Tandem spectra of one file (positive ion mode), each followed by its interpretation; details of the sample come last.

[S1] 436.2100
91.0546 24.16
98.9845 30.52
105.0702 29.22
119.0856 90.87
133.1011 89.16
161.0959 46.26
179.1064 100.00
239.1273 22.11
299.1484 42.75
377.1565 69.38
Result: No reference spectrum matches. No formula scored well. Fragments with one fitting formula: 119.0856 C9H11+, 105.0702 C8H9+, 91.0546 C7H7+. Commonly read as 91.0546 (benzyl or tropylium), though other structures fit. tR 3.8 min.

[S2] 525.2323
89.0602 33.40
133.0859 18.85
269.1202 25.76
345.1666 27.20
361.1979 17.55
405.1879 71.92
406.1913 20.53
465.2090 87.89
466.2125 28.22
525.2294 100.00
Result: Tentative composition C24H38NaO11+. Confidence 0.63. tR 3.6 min.
Peaks: 525.2294 C24H38NaO11+ precursor; 465.2090 C22H34NaO9+; 405.1879 C20H30NaO7+; 361.1979 C19H30NaO5+; 345.1666 C18H26NaO5+; 89.0602 C4H9O2+

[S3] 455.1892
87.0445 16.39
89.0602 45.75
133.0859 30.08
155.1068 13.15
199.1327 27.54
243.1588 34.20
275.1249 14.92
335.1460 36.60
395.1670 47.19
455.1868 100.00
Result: Tentative composition C20H32NaO10+. This ion alone may not settle the call. Confidence 0.81. tR 3.8 min.
Peaks: 455.1868 C20H32NaO10+ precursor; 395.1670 C18H28NaO8+; 335.1460 C16H24NaO6+; 275.1249 C14H20NaO4+; 243.1588 C13H23O4+; 199.1327 C11H19O3+; 155.1068 C9H15O2+; 89.0602 C4H9O2+; 87.0445 C4H7O2+

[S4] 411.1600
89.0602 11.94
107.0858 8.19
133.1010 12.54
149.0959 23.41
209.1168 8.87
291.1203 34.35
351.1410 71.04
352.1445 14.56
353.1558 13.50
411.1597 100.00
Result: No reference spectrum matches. No formula scored well. Losses from the precursor: C2H4O2 to 351.1410. Fragments with one fitting formula: 107.0858 C8H11+, 89.0602 C4H9O2+. Commonly read as 89.0602 (polyethylene glycol unit), though other structures fit. tR 3.7 min.

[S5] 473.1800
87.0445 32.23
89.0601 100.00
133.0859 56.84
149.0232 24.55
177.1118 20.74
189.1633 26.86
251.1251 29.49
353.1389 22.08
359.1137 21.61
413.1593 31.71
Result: Tentative composition C20H34NaO9S+. This ion alone may not settle the call. Confidence 0.82. tR 3.7 min.
Peaks: 413.1593 C18H30NaO7S+; 359.1137 C14H24NaO7S+; 251.1251 C12H20NaO4+; 189.1633 C14H21+; 149.0232 C8H5O3+; 89.0601 C4H9O2+; 87.0445 C4H7O2+

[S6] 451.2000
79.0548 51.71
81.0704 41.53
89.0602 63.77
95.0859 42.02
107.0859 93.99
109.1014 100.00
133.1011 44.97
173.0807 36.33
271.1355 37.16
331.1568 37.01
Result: Tentative composition C20H35O9S+. Confidence 0.88. tR 3.8 min.
Peaks: 271.1355 C14H23O3S+; 173.0807 C8H13O4+; 109.1014 C8H13+; 107.0859 C8H11+; 95.0859 C7H11+; 89.0602 C4H9O2+; 81.0704 C6H9+; 79.0548 C6H7+

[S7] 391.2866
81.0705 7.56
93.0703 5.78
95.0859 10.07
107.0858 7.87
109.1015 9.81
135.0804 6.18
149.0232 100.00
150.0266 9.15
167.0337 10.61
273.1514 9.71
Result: Tentative composition C24H39O4+. Confidence 0.66. tR 3.7 min.
Peaks: 167.0337 C8H7O4+; 149.0232 C8H5O3+; 135.0804 C9H11O+; 109.1015 C8H13+; 107.0858 C8H11+; 95.0859 C7H11+; 93.0703 C7H9+; 81.0705 C6H9+

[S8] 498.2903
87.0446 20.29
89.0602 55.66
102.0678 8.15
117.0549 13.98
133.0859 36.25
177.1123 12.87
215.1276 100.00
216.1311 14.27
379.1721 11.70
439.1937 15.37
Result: Likely formula C22H40O11 ([M+NH4]+, ion C22H44NO11+). Confidence 0.79. tR 3.7 min.
Peaks: 215.1276 C11H19O4+; 117.0549 C5H9O3+; 89.0602 C4H9O2+; 87.0446 C4H7O2+

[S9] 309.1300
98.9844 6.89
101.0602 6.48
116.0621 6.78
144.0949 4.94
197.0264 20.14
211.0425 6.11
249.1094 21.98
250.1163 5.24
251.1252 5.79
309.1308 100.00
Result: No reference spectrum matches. No formula scored well. Losses from the precursor: C2H4O2 to 249.1094. Fragments with one fitting formula: 101.0602 C5H9O2+. tR 3.7 min.

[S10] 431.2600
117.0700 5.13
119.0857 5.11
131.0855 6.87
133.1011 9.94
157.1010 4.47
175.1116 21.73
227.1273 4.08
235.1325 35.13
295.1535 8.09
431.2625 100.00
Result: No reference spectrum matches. No formula scored well. Fragments with one fitting formula: 157.1010 C12H13+, 131.0855 C10H11+, 119.0857 C9H11+, 117.0700 C9H9+. tR 4.0 min.

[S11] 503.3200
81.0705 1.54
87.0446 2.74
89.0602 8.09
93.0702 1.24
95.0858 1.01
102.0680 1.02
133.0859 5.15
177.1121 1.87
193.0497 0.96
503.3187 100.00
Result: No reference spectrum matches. No formula scored well. Fragments with one fitting formula: 95.0858 C7H11+, 93.0702 C7H9+, 89.0602 C4H9O2+, 87.0446 C4H7O2+, 81.0705 C6H9+. Commonly read as 89.0602 (polyethylene glycol unit), though other structures fit. tR 4.0 min.

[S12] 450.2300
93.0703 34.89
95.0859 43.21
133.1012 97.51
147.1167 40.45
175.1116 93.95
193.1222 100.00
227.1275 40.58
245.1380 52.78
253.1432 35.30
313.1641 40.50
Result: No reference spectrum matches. Tentative formulas, best first: C24H36NO5S+ (score 0.46, explains 93%). Fragments with one fitting formula: 147.1167 C11H15+, 95.0859 C7H11+, 93.0703 C7H9+. tR 3.9 min.

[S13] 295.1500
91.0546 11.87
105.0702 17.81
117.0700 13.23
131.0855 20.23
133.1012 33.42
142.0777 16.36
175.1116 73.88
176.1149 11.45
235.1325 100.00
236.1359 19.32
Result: Tentative composition C14H24NaO5+. A better scan would help confirm this. Confidence 0.63. tR 3.9 min.
Peaks: 175.1116 C12H15O+; 142.0777 C11H10+•; 131.0855 C10H11+; 117.0700 C9H9+; 105.0702 C8H9+; 91.0546 C7H7+

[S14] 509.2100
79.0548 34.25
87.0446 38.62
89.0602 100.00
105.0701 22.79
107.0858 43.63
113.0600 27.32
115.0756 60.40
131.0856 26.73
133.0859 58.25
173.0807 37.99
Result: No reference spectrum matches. No formula scored well. Fragments with one fitting formula: 131.0856 C10H11+, 107.0858 C8H11+, 105.0701 C8H9+, 89.0602 C4H9O2+, 87.0446 C4H7O2+, 79.0548 C6H7+. Commonly read as 89.0602 (polyethylene glycol unit), though other structures fit. tR 3.8 min.

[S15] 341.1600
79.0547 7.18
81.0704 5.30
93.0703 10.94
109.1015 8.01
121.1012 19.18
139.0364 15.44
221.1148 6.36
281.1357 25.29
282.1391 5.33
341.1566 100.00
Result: Likely formula C15H26O7 ([M+Na]+, ion C15H26NaO7+). Confidence 0.78. tR 3.6 min.
Peaks: 341.1566 C15H26NaO7+ precursor; 281.1357 C13H22NaO5+; 221.1148 C11H18NaO3+; 139.0364 C5H8NaO3+; 121.1012 C9H13+; 109.1015 C8H13+; 93.0703 C7H9+; 81.0704 C6H9+; 79.0547 C6H7+

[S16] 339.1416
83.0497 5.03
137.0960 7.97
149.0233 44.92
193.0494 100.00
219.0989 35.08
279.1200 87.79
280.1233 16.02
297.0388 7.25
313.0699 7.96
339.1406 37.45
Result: Likely formula C15H24O7 ([M+Na]+, ion C15H24NaO7+). Confidence 0.98. tR 3.8 min.
Peaks: 339.1406 C15H24NaO7+ precursor; 279.1200 C13H20NaO5+; 219.0989 C11H16NaO3+; 149.0233 C8H5O3+; 137.0960 C9H13O+; 83.0497 C5H7O+

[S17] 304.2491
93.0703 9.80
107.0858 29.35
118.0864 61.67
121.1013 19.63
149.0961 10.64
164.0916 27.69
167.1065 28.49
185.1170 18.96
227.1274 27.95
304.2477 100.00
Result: Tentative composition C16H34NO4+. This ion alone may not settle the call. Confidence 0.65. tR 3.7 min.
Peaks: 304.2477 C16H34NO4+ precursor; 167.1065 C10H15O2+; 164.0916 C6H14NO4+; 149.0961 C10H13O+; 121.1013 C9H13+; 118.0864 C5H12NO2+; 107.0858 C8H11+; 93.0703 C7H9+

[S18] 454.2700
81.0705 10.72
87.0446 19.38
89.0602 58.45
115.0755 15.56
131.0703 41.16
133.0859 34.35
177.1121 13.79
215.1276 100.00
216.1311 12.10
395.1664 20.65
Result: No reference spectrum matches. No formula scored well. Fragments with one fitting formula: 89.0602 C4H9O2+, 87.0446 C4H7O2+, 81.0705 C6H9+. Commonly read as 89.0602 (polyethylene glycol unit), though other structures fit. tR 3.7 min.

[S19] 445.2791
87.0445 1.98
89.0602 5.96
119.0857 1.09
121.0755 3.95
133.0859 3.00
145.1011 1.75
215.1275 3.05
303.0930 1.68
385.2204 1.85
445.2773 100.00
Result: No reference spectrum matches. No formula scored well. Fragments with one fitting formula: 145.1011 C11H13+, 121.0755 C7H9N2+, 119.0857 C9H11+, 89.0602 C4H9O2+, 87.0445 C4H7O2+. Commonly read as 89.0602 (polyethylene glycol unit), though other structures fit. tR 3.6 min.

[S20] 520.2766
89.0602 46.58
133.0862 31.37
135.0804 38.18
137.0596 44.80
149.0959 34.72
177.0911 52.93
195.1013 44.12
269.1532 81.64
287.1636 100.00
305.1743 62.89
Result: Ion formula C24H42NO11+; adduct and structure open. Confidence 0.94. tR 3.6 min.
Peaks: 269.1532 C18H21O2+; 195.1013 C11H15O3+; 177.0911 C11H13O2+; 149.0959 C10H13O+; 137.0596 C8H9O2+; 135.0804 C9H11O+; 89.0602 C4H9O2+

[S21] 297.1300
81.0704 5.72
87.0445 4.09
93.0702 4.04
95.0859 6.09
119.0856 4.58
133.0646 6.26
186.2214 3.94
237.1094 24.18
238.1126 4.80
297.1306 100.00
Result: Tentative composition C13H22NaO6+. This ion alone may not settle the call. Confidence 0.85. tR 3.7 min.
Peaks: 297.1306 C13H22NaO6+ precursor; 237.1094 C11H18NaO4+; 133.0646 C9H9O+; 119.0856 C9H11+; 95.0859 C7H11+; 93.0702 C7H9+; 87.0445 C4H7O2+; 81.0704 C6H9+

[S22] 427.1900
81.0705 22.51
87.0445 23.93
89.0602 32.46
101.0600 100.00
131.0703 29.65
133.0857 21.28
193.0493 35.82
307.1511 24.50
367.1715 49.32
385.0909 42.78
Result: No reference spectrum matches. No formula scored well. Losses from the precursor: C2H4O2 to 367.1715. Fragments with one fitting formula: 89.0602 C4H9O2+, 87.0445 C4H7O2+, 81.0705 C6H9+. Commonly read as 89.0602 (polyethylene glycol unit), though other structures fit. tR 3.9 min.

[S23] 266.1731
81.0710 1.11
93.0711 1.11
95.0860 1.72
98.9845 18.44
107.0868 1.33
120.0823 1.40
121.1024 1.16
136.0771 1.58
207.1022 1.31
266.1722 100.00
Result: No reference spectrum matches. No formula scored well. Fragments with one fitting formula: 95.0860 C7H11+, 81.0710 C6H9+. tR 3.7 min.

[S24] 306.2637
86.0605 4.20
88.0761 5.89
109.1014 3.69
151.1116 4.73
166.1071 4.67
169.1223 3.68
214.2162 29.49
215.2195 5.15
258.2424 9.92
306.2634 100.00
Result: Tentative composition C16H36NO4+. This spectrum alone may not be enough to confirm it. Confidence 0.63. tR 3.9 min.
Chance of each structure for C16H35NO4 [M+H]+: 2-[2-[2-(2-hydroxyethoxy)ethyl-octylamino]ethoxy]ethanol, CCCCCCCCN(CCOCCO)CCOCCO (35%); something else (65%)
Peaks: 306.2634 C16H36NO4+ precursor; 258.2424 C15H32NO2+; 214.2162 C13H28NO+; 166.1071 C6H16NO4+; 151.1116 C10H15O+; 109.1014 C8H13+; 88.0761 C4H10NO+; 86.0605 C4H8NO+

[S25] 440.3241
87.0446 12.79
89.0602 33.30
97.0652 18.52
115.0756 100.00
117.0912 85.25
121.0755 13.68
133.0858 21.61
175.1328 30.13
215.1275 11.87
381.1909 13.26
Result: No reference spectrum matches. No formula scored well. Fragments with one fitting formula: 121.0755 C7H9N2+, 89.0602 C4H9O2+, 87.0446 C4H7O2+. Commonly read as 89.0602 (polyethylene glycol unit), though other structures fit. tR 3.6 min.

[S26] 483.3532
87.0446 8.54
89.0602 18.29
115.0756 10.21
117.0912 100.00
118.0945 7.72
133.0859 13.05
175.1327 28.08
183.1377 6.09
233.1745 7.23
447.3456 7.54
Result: Tentatively PPG (8), CC(O)COC(C)COC(C)COC(C)COC(C)COC(C)COC(C)COC(C)CO (C24H50O9, [M+H]+). Likely class: Organooxygen compounds. Confidence 0.61. tR 3.9 min.
Chance of each structure for C24H50O9 [M+H]+: PPG (8), CC(O)COC(C)COC(C)COC(C)COC(C)COC(C)COC(C)COC(C)CO (61%); OCCCOCCCOCCCOCCCOCCCOCCCOCCCOCCCO (3%); CC(O)COC(C)COC(C)COC(C)COCC(C)OCC(C)OCC(C)OCC(C)O (3%); something else (33%)
Peaks: 233.1745 C12H25O4+; 183.1377 C11H19O2+; 175.1327 C9H19O3+; 117.0912 C6H13O2+; 115.0756 C6H11O2+; 89.0602 C4H9O2+; 87.0446 C4H7O2+

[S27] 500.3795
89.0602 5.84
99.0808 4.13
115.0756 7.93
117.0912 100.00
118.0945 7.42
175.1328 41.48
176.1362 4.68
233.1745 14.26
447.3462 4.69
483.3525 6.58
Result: [M+NH4]+ of C24H50O9, probably PPG (8), CC(O)COC(C)COC(C)COC(C)COC(C)COC(C)COC(C)COC(C)CO. Confidence 0.76. tR 3.8 min.
Chance of each structure for C24H50O9 [M+NH4]+: PPG (8), CC(O)COC(C)COC(C)COC(C)COC(C)COC(C)COC(C)COC(C)CO (76%); OCCCOCCCOCCCOCCCOCCCOCCCOCCCOCCCO (5%); CC(O)COC(C)COC(C)COC(C)COCC(C)OCC(C)OCC(C)OCC(C)O (4%); something else (15%)
Peaks: 483.3525 C24H51O9+; 233.1745 C12H25O4+; 175.1328 C9H19O3+; 117.0912 C6H13O2+; 115.0756 C6H11O2+; 99.0808 C6H11O+; 89.0602 C4H9O2+ (*COC(C)CO)

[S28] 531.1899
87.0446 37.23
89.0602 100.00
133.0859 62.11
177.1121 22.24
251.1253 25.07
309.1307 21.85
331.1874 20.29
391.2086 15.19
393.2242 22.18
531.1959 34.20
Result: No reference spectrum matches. No formula scored well. Fragments with one fitting formula: 89.0602 C4H9O2+, 87.0446 C4H7O2+. Commonly read as 89.0602 (polyethylene glycol unit), though other structures fit. tR 3.8 min.

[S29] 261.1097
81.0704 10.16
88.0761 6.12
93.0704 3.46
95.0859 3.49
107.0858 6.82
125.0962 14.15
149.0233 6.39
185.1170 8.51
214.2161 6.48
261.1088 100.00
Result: Tentative composition C13H18NaO4+. Confidence 0.56. tR 3.7 min.
Peaks: 261.1088 C13H18NaO4+ precursor; 185.1170 C10H17O3+; 149.0233 C8H5O3+; 125.0962 C8H13O+; 107.0858 C8H11+; 95.0859 C7H11+; 93.0704 C7H9+; 81.0704 C6H9+

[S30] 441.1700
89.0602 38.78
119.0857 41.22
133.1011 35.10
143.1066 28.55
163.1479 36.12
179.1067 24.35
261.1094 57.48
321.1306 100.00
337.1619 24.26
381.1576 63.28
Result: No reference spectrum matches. No formula scored well. Losses from the precursor: C6H12O6 to 261.1094. Fragments with one fitting formula: 163.1479 C12H19+, 119.0857 C9H11+, 89.0602 C4H9O2+. Commonly read as 89.0602 (polyethylene glycol unit), though other structures fit. tR 3.8 min.

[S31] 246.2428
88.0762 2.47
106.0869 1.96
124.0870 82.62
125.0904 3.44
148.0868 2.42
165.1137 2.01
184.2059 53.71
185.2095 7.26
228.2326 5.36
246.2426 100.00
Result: Likely formula C14H31NO2 ([M+H]+, ion C14H32NO2+). tR 3.9 min.

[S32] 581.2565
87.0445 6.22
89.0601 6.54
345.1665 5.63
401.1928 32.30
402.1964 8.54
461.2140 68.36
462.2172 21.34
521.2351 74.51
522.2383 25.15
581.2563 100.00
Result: Tentative composition C27H42NaO12+. Confidence 0.72. tR 4.0 min.
Peaks: 581.2563 C27H42NaO12+ precursor; 521.2351 C25H38NaO10+; 461.2140 C23H34NaO8+; 401.1928 C21H30NaO6+; 345.1665 C18H26NaO5+; 89.0601 C4H9O2+; 87.0445 C4H7O2+

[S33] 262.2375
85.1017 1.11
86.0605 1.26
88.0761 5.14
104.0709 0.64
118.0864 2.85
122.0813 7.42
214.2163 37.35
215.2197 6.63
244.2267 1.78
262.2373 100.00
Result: Likely formula C14H31NO3 ([M+H]+, ion C14H32NO3+). Confidence 0.82. tR 3.9 min.
Chance of each structure for C14H31NO3 [M+H]+: N,N-bis(2-hydroxyethyl)decan-1-amine oxide, CCCCCCCCCC[N+]([O-])(CCO)CCO (35%); something else (65%)
Peaks: 262.2373 C14H32NO3+ precursor; 244.2267 C14H30NO2+; 214.2163 C13H28NO+; 122.0813 C4H12NO3+; 118.0864 C5H12NO2+; 88.0761 C4H10NO+

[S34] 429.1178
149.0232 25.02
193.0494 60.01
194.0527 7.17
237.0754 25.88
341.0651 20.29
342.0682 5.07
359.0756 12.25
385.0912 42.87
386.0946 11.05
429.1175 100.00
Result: Tentatively O=C1OCCOCCOC(=O)c2ccc(cc2)C(=O)OCCOC(=O)c2ccc1cc2 (C22H20O9, [M+H]+). Likely class: Carboxylic acids and derivatives. Confidence 0.50. tR 3.9 min.
Chance of each structure for C22H20O9 [M+H]+: O=C1OCCOCCOC(=O)c2ccc(cc2)C(=O)OCCOC(=O)c2ccc1cc2 (50%); O=C1OCCOCCOC(=O)c2cccc(c2)C(=O)OCCOC(=O)c2cccc1c2 (8%); something else (42%)
Peaks: 429.1175 C22H21O9+ precursor; 385.0912 C20H17O8+; 359.0756 C18H15O8+; 341.0651 C18H13O7+; 237.0754 C12H13O5+; 193.0494 C10H9O4+; 149.0232 C8H5O3+

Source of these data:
Organism: Homo sapiens
Instrument: Q Exactive
Preparation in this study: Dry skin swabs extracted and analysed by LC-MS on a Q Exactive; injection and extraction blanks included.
Material: skin swab, left hip (dry swab)
Time: 4 days since placement
Clinical group: pre rupture
Data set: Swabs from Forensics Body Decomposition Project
